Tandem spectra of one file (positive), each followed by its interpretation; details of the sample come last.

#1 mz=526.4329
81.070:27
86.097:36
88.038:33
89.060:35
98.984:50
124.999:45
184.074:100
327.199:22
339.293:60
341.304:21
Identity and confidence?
Low-mass fragments fit 89.060 C4H9O2+, 88.038 C3H6NO2+, 86.097 C5H12N+. Possible markers: 89.060 (polyethylene glycol unit). Elutes at 4.6 min.

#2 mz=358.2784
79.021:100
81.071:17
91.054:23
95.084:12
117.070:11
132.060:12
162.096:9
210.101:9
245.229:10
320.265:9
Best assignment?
Low-mass fragments fit 81.071 C6H9+. Tentative formulas, best first: C20H40NO2S+, score 0.41. Elutes at 4.6 min.

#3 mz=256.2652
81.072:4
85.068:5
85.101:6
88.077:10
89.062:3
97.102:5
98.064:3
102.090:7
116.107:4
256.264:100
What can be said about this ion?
Main product ions: 102.090 C5H12NO+, 97.102 C7H13+, 88.077 C4H10NO+, 85.101 C6H13+. Ion formula probably C16H34NO+. May be an in-source fragment. Elutes at 4.6 min.

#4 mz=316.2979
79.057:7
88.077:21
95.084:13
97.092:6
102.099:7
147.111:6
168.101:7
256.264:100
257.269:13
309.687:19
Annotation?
Low-mass fragments fit 88.077 C4H10NO+. Tentative formulas, best first: C17H38N3O2+, score 0.09. Elutes at 4.7 min.

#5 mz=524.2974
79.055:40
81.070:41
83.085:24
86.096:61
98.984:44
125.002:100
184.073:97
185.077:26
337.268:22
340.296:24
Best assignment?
Tentatively the lipid LPS 18:1 (C24H46NO9P, [M+H]+). Elutes at 4.8 min.

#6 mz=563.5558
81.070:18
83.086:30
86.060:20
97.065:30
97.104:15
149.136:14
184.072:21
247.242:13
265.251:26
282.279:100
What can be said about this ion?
Composition C36H71N2O2+; not identified further. This scan alone may not settle the call. Elutes at 4.9 min.

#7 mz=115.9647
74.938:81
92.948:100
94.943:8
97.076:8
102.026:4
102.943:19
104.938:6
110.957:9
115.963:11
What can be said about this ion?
Reads as inorganic or metal-containing ion. Elutes at 4.9 min.

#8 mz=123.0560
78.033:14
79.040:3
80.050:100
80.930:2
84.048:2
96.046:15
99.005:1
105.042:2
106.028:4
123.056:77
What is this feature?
Neutral losses: HNCO to 80.050, CH3NO to 78.033. Assigned ions: 80.050 C5H6N+, 78.033 C5H4N+. [M+H]+ of C6H6N2O, probably Nicotinamide, NC(=O)c1cccnc1. Class: Pyridines and derivatives. Elutes at 4.9 min.
Possible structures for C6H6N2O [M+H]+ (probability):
  Nicotinamide, NC(=O)c1cccnc1, p=90%
  not listed, p=10%

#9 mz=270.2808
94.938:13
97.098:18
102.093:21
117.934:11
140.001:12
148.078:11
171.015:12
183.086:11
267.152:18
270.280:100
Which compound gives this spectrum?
Ion formula probably C17H36NO+. Elutes at 4.9 min.

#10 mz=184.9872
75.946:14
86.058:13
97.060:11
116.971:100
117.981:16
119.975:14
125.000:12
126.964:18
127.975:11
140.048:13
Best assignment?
Reads as inorganic or metal-containing ion. This scan alone may not settle the call. Elutes at 5.0 min.

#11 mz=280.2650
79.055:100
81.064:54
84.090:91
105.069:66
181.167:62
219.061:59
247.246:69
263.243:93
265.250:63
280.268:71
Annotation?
Low-mass fragments fit 79.055 C6H7+. Elutes at 5.2 min.

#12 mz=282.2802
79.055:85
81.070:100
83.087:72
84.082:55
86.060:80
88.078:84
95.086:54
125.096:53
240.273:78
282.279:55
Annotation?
Peaks explained: 86.060 C4H8NO+, 81.070 C6H9+, 79.055 C6H7+. Ion formula probably C18H36NO+. Some main peaks are unassigned, so the spectrum may be mixed. Elutes at 5.3 min.

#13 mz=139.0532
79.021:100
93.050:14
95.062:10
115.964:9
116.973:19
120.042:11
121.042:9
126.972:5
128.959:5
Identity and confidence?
Neutral losses: CO2 to 95.062. Low-mass fragments fit 95.062 C5H7N2+. Tentative formulas, best first: C3H11N2O2S+, score 0.46. Elutes at 5.4 min.

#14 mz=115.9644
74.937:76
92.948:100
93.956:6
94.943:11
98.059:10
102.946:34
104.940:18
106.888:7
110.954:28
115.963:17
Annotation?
Reads as inorganic or metal-containing ion. Elutes at 5.5 min.

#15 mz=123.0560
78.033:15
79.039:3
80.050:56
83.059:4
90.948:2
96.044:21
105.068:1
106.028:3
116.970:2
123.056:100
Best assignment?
Neutral losses: HCN to 96.044, HNCO to 80.050. Assigned ions: 106.028 C6H4NO+, 96.044 C5H6NO+, 80.050 C5H6N+, 78.033 C5H4N+. [M+H]+ of C6H6N2O, probably Nicotinamide, NC(=O)c1cccnc1. Elutes at 5.5 min.
Possible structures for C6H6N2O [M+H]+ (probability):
  Nicotinamide, NC(=O)c1cccnc1, p=89%
  not listed, p=11%

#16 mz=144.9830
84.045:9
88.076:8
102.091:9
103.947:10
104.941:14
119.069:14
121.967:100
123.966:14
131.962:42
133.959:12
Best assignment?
Reads as inorganic or metal-containing ion. This scan alone may not settle the call. Elutes at 5.6 min.

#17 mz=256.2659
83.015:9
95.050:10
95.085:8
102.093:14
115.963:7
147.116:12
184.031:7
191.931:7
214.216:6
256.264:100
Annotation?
Ion formula probably C16H34NO+. This scan alone may not settle the call. Elutes at 5.8 min.

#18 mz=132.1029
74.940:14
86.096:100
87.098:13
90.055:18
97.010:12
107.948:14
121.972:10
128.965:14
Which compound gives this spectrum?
Neutral losses: C3H6 to 90.055, CH2O2 to 86.096. Ion C6H14NO2+, likely [M+H]+ of C6H13NO2; structure open. Class: Carboxylic acids and derivatives. This scan alone may not settle the call. Elutes at 5.8 min.
Possible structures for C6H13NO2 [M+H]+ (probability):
  Leucine, CC(C)CC(N)C(=O)O, p=47%
  Isoleucine, CCC(C)C(N)C(=O)O, p=6%
  not listed, p=47%

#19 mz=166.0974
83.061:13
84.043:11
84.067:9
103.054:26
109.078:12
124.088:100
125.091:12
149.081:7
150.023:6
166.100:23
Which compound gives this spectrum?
Ion formula probably C8H12N3O+. This scan alone may not settle the call. Elutes at 5.9 min.

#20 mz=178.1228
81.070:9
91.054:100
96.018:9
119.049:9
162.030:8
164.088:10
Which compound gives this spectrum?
Peaks explained: 91.054 C7H7+, 81.070 C6H9+. Ion formula probably C11H16NO+. Elutes at 5.9 min.
Possible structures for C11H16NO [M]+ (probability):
  trimethyl(phenacyl)azanium, C[N+](C)(C)CC(=O)c1ccccc1, p=11%
  (2-formylphenyl)methyl-trimethylazanium, C[N+](C)(C)Cc1ccccc1C=O, p=7%
  not listed, p=82%

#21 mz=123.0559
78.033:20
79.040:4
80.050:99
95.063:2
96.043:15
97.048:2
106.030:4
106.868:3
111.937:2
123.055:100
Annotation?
Neutral losses: HNCO to 80.050, CH3NO to 78.033. Main product ions: 96.043 C5H6NO+, 80.050 C5H6N+, 78.033 C5H4N+. [M+H]+ of C6H6N2O, probably Nicotinamide, NC(=O)c1cccnc1. Class: Pyridines and derivatives. Elutes at 6.0 min.
Possible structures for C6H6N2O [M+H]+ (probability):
  Nicotinamide, NC(=O)c1cccnc1, p=90%
  not listed, p=10%

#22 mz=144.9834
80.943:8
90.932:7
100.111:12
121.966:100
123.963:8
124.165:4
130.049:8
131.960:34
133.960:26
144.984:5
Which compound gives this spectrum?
Reads as inorganic or metal-containing ion. Elutes at 6.1 min.

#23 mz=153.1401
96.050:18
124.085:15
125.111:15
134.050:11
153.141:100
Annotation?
Ion formula probably C9H17N2+. Elutes at 6.4 min.

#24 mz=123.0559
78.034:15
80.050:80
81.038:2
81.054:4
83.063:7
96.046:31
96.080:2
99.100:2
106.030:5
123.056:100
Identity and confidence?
Neutral losses: HCN to 96.046, HNCO to 80.050, CH3NO to 78.034. Peaks explained: 96.046 C5H6NO+, 80.050 C5H6N+. [M+H]+ of C6H6N2O, probably Nicotinamide, NC(=O)c1cccnc1. Elutes at 6.8 min.
Possible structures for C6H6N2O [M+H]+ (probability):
  Nicotinamide, NC(=O)c1cccnc1, p=89%
  not listed, p=11%

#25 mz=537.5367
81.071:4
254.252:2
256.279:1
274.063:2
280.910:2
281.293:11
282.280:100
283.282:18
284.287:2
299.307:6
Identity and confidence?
Assigned ions: 299.307 C18H39N2O+, 282.280 C18H36NO+, 281.293 C18H37N2+, 81.071 C6H9+. [M+H]+ of C34H68N2O2; probably N-[2-(hexadecanoylamino)ethyl]hexadecanamide, CCCCCCCCCCCCCCCC(=O)NCCNC(=O)CCCCCCCCCCCCCCC or a near isomer. Elutes at 7.0 min.
Possible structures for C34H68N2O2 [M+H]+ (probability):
  N-[2-(hexadecanoylamino)ethyl]hexadecanamide, CCCCCCCCCCCCCCCC(=O)NCCNC(=O)CCCCCCCCCCCCCCC, p=71%
  not listed, p=29%

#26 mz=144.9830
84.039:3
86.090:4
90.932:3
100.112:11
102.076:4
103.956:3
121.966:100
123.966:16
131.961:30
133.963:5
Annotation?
Reads as inorganic or metal-containing ion. Elutes at 7.3 min.

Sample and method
Sample origin: Mus musculus
Acquired on: maXis
Sample metadata: material: footpad tissue
Dataset: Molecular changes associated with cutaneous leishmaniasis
Tags: Leishmania major, cutaneous leishmaniasis, footpads, cell culture, parasite
